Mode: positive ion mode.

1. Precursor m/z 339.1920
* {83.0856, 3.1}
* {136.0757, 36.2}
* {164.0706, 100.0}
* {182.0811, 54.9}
Ion formula probably C17H27N2O5+. Another ion of the same compound would help confirm this. tR 2.4 min.
Peak assignments: 136.0757 = C8H10NO+; 164.0706 = C9H10NO2+; 182.0811 = C9H12NO3+

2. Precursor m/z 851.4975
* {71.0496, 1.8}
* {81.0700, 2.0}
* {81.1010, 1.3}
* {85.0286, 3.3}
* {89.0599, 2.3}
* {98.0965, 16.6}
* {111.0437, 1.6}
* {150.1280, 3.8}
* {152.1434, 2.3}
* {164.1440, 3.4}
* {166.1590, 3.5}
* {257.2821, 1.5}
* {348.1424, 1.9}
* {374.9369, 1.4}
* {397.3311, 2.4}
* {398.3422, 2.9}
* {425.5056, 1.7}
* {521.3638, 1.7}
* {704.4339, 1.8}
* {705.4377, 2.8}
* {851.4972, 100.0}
Mass differences fit C6H10O4 to 705.4377. By mass alone: 166.1590 C11H20N+, 164.1440 C11H18N+, 152.1434 C10H18N+, 150.1280 C10H16N+, 111.0437 C6H7O2+, 98.0965 C6H12N+, 89.0599 C4H9O2+, 85.0286 C4H5O2+, 81.0700 C6H9+, 71.0496 C4H7O+. tR 2.9 min.

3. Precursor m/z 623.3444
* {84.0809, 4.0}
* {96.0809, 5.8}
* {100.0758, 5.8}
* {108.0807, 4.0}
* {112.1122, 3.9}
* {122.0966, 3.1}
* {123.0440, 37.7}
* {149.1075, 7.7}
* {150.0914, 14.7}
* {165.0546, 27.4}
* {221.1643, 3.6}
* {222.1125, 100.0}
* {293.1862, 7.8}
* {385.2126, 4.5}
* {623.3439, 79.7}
Ranked ion formulas (unconfirmed): C34H47N4O7+ (100% of fragment height). By mass alone: 150.0914 C9H12NO+, 149.1075 C9H13N2+, 123.0440 C7H7O2+, 100.0758 C5H10NO+, 96.0809 C6H10N+. tR 2.5 min.

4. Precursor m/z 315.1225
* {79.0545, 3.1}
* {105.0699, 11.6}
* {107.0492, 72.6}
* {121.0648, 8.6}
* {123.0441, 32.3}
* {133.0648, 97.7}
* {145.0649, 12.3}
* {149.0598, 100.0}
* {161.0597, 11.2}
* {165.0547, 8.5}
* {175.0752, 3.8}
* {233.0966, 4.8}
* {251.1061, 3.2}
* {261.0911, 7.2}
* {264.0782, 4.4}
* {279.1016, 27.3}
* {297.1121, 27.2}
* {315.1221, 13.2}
Tentatively 6-Hydroxyenterolactone, O=C1OCC(Cc2cccc(O)c2)C1Cc1cc(O)ccc1O or a related isomer (C18H18O5, [M+H]+). Likely class: Furanoid lignans. tR 2.8 min.
Chance of each structure for C18H18O5 [M+H]+: 5-Hydroxyenterolactone, O=C1OCC(Cc2cccc(O)c2)C1Cc1cc(O)cc(O)c1 26%; 4'-Hydroxyenterolactone, O=C1OCC(Cc2ccc(O)c(O)c2)C1Cc1cccc(O)c1 10%; 4-Hydroxyenterolactone, O=C1OCC(Cc2cccc(O)c2)C1Cc1ccc(O)c(O)c1 8%; 6'-Hydroxyenterolactone, O=C1OCC(Cc2cc(O)ccc2O)C1Cc1cccc(O)c1 4%; 6-Hydroxyenterolactone, O=C1OCC(Cc2cccc(O)c2)C1Cc1cc(O)ccc1O 4%; something else 48%
Peak assignments: 105.0699 = C8H9+; 107.0492 = C7H7O+; 121.0648 = C8H9O+; 123.0441 = C7H7O2+; 133.0648 = C9H9O+; 145.0649 = C10H9O+; 149.0598 = C9H9O2+; 161.0597 = C10H9O2+; 165.0547 = C9H9O3+; 233.0966 = C17H13O+; 261.0911 = C18H13O2+; 279.1016 = C18H15O3+; 297.1121 = C18H17O4+; 315.1221 = C18H19O5+ (precursor)

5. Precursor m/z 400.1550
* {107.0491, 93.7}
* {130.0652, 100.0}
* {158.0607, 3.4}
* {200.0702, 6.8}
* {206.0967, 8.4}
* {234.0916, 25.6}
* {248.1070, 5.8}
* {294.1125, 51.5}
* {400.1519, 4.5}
Ion formula probably C25H22NO4+. Another ion of the same compound would help confirm this. tR 2.6 min.
Peak assignments: 107.0491 = C7H7O+; 130.0652 = C9H8N+; 200.0702 = C12H10NO2+; 206.0967 = C15H12N+; 234.0916 = C16H12NO+; 248.1070 = C17H14NO+; 294.1125 = C18H16NO3+; 400.1519 = C25H22NO4+ (precursor)

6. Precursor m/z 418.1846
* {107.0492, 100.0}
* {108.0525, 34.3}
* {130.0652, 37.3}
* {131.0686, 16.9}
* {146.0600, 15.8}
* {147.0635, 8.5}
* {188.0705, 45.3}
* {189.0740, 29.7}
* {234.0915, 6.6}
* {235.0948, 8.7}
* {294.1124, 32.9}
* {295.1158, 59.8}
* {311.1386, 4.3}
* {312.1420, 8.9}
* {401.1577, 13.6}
Ion formula probably C25H25N2O4+. What was isolated is the M+1 isotope of that ion. tR 2.6 min.

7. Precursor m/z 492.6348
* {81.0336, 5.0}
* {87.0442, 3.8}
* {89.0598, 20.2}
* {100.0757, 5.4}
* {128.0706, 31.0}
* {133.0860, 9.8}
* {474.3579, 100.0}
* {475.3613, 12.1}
By mass alone: 133.0860 C6H13O3+, 128.0706 C6H10NO2+, 100.0757 C5H10NO+, 89.0598 C4H9O2+, 81.0336 C5H5O+. tR 2.7 min.

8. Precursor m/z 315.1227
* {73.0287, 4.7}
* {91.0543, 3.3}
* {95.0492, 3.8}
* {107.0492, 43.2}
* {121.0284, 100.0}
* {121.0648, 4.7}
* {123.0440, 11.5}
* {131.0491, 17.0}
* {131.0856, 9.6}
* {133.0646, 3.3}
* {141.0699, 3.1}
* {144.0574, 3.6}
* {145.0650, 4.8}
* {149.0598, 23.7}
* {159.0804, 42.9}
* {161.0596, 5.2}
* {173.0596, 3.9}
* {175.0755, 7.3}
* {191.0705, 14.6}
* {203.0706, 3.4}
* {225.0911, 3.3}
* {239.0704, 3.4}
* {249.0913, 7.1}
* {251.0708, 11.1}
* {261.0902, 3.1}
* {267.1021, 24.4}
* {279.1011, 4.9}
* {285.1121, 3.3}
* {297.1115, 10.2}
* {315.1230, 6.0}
Tentatively O=C(c1ccc(O)cc1)C1COC(c2ccc(O)cc2)C1CO or a related isomer (C18H18O5, [M+H]+). tR 2.3 min.
Chance of each structure for C18H18O5 [M+H]+: O=C(c1ccc(O)cc1)C1COC(c2ccc(O)cc2)C1CO 29%; something else 71%
Peak assignments: 73.0287 = C3H5O2+; 107.0492 = C7H7O+; 121.0284 = C7H5O2+; 121.0648 = C8H9O+; 123.0440 = C7H7O2+; 131.0491 = C9H7O+; 131.0856 = C10H11+; 145.0650 = C10H9O+; 149.0598 = C9H9O2+; 159.0804 = C11H11O+; 161.0596 = C10H9O2+; 175.0755 = C11H11O2+; 191.0705 = C11H11O3+; 249.0913 = C17H13O2+; 251.0708 = C16H11O3+; 267.1021 = C17H15O3+; 279.1011 = C18H15O3+; 297.1115 = C18H17O4+; 315.1230 = C18H19O5+ (precursor)

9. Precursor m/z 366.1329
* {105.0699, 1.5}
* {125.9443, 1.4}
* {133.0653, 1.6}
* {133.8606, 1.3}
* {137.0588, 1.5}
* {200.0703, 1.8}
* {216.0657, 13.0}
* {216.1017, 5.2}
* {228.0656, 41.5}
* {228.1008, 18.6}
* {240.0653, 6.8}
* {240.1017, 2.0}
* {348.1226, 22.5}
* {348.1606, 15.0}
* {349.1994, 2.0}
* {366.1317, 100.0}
C19H21NNaO5+; most likely C19H21NO5 as [M+Na]+. No structure assigned. Another ion of the same compound would help confirm this. tR 2.6 min.
Peak assignments: 200.0703 = C12H10NO2+; 216.0657 = C12H10NO3+; 216.1017 = C13H14NO2+; 228.0656 = C13H10NO3+; 240.0653 = C14H10NO3+; 240.1017 = C15H14NO2+; 366.1317 = C19H21NNaO5+ (precursor)

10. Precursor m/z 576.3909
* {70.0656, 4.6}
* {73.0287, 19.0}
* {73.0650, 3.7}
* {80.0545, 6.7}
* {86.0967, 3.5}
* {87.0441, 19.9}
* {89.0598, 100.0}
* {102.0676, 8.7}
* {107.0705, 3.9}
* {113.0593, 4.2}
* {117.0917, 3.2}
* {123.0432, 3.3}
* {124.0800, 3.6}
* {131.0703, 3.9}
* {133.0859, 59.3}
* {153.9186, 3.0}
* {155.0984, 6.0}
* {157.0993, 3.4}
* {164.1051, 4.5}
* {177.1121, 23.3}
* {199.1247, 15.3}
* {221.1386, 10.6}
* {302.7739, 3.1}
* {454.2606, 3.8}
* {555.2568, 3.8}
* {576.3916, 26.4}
Ion formula probably C33H54NO7+. This scan alone may not settle the call. tR 2.8 min.
Peak assignments: 70.0656 = C4H8N+; 73.0287 = C3H5O2+; 87.0441 = C4H7O2+; 113.0593 = C6H9O2+; 576.3916 = C33H54NO7+ (precursor)

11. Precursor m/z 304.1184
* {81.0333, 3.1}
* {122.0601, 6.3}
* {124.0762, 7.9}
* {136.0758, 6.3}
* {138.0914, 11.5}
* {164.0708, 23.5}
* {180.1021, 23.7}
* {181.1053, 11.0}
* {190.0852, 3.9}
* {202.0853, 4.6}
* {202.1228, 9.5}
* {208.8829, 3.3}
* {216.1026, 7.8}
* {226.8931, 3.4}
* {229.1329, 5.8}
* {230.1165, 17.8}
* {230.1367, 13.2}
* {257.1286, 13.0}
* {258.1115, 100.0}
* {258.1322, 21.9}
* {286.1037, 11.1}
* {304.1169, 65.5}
Mass differences fit CH2O2 to 258.1115. By mass alone: 138.0914 C8H12NO+, 136.0758 C8H10NO+, 124.0762 C7H10NO+, 122.0601 C7H8NO+. tR 2.7 min.

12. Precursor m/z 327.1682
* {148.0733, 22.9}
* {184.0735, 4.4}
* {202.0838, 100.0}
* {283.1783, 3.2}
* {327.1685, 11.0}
Ion formula probably C17H24N2NaO3+. tR 2.8 min.
Peak assignments: 148.0733 = C7H11NNaO+; 184.0735 = C10H11NNaO+; 202.0838 = C10H13NNaO2+; 327.1685 = C17H24N2NaO3+ (precursor)

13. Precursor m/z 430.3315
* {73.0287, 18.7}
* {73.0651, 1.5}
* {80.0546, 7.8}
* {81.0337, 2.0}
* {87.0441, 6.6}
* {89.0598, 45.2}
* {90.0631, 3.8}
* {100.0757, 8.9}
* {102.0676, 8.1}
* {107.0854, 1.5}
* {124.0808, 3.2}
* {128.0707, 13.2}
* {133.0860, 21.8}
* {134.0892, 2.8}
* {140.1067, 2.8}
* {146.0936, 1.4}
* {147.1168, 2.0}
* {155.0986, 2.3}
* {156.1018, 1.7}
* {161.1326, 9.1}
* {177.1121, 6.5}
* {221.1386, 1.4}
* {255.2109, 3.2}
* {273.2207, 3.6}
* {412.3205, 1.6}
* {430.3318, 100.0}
C27H44NO3+; most likely C27H43NO3 as [M+H]+. No structure assigned. This scan alone may not settle the call. tR 2.9 min.
Peak assignments: 73.0287 = C3H5O2+; 81.0337 = C5H5O+; 87.0441 = C4H7O2+; 100.0757 = C5H10NO+; 128.0707 = C6H10NO2+; 140.1067 = C8H14NO+; 147.1168 = C11H15+; 161.1326 = C12H17+; 255.2109 = C19H27+; 273.2207 = C19H29O+; 430.3318 = C27H44NO3+ (precursor)

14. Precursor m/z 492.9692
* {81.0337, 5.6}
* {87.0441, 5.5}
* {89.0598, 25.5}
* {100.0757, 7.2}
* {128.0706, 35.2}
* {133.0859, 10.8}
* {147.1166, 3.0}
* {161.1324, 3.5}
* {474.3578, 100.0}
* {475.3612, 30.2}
By mass alone: 133.0859 C6H13O3+, 128.0706 C6H10NO2+, 100.0757 C5H10NO+, 89.0598 C4H9O2+, 87.0441 C4H7O2+, 81.0337 C5H5O+. tR 2.7 min.

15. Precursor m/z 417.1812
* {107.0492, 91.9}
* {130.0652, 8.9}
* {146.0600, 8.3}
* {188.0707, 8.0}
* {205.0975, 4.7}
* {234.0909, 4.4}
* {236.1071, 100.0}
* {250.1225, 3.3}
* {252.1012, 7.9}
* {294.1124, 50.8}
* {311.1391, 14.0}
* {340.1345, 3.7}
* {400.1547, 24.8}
C25H25N2O4+; most likely C25H24N2O4 as [M+H]+. No structure assigned. tR 2.5 min.
Peak assignments: 107.0492 = C7H7O+; 130.0652 = C9H8N+; 146.0600 = C9H8NO+; 188.0707 = C11H10NO2+; 205.0975 = C11H13N2O2+; 234.0909 = C16H12NO+; 236.1071 = C16H14NO+; 252.1012 = C16H14NO2+; 294.1124 = C18H16NO3+; 311.1391 = C18H19N2O3+; 400.1547 = C25H22NO4+

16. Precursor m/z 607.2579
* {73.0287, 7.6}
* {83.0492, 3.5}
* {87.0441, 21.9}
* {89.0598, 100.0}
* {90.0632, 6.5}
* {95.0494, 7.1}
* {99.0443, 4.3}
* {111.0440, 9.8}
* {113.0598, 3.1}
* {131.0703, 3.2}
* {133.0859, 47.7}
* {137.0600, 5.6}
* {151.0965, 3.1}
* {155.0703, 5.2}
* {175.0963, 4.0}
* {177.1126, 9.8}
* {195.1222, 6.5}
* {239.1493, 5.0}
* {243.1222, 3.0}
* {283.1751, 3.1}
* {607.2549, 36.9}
Ranked ion formulas (unconfirmed): C25H44NaO15+ (96% of fragment height). If right, neutral C25H44O15, [M+Na]+. Assuming C25H44NaO15+: fragment formulas: 239.1493 C10H23O6+, 195.1222 C8H19O5+, 177.1126 C8H17O4+, 155.0703 C8H11O3+, 137.0600 C8H9O2+, 133.0859 C6H13O3+, 111.0440 C6H7O2+, 99.0443 C5H7O2+, 95.0494 C6H7O+, 89.0598 C4H9O2+, 87.0441 C4H7O2+, 73.0287 C3H5O2+. tR 2.3 min.

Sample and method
Organisms in the study include: Homo sapiens, Solanum lycopersicum
Instrument: Q Exactive
Sample metadata: extract: 70/30 methanol/water, SPE; method: C18-polar chromatography, positive mode, Q Exactive; material: mixture of extracts; group: mixture percent fecal 1_fecal 2_tomato_serum: 50_50_0_0
Project: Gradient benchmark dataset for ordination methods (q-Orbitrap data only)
